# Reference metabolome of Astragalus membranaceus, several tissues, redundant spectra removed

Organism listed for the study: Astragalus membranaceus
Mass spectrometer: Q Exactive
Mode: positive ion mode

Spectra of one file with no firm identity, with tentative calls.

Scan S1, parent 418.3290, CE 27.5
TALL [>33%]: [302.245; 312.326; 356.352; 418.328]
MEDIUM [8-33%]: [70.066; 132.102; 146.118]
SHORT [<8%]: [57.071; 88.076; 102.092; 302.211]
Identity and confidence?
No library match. Formula: undetermined. By mass alone: 146.118 C7H16NO2+, 132.102 C6H14NO2+, 102.092 C5H12NO+, 88.076 C4H10NO+.

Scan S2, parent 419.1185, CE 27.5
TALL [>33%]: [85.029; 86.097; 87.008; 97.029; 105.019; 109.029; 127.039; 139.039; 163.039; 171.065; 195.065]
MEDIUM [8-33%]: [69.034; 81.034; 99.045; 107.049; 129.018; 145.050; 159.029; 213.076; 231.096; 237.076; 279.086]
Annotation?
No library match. Formula: undetermined. By mass alone: 145.050 C6H9O4+, 139.039 C7H7O3+, 127.039 C6H7O3+, 109.029 C6H5O2+, 107.049 C7H7O+, 105.019 C3H5O4+, 99.045 C5H7O2+, 97.029 C5H5O2+, 87.008 C3H3O3+, 86.097 C5H12N+, 85.029 C4H5O2+.

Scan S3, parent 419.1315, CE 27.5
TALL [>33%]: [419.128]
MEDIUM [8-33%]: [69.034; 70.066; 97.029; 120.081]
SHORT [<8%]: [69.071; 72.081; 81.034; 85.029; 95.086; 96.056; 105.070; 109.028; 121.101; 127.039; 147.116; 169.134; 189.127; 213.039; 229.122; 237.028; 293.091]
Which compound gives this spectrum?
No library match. Formula: undetermined. By mass alone: 169.134 C9H17N2O+, 120.081 C8H10N+, 109.028 C6H5O2+, 105.070 C8H9+, 97.029 C5H5O2+, 96.056 C4H6N3+, 95.086 C7H11+, 85.029 C4H5O2+, 81.034 C5H5O+, 72.081 C4H10N+, 69.071 C5H9+, 69.034 C4H5O+.
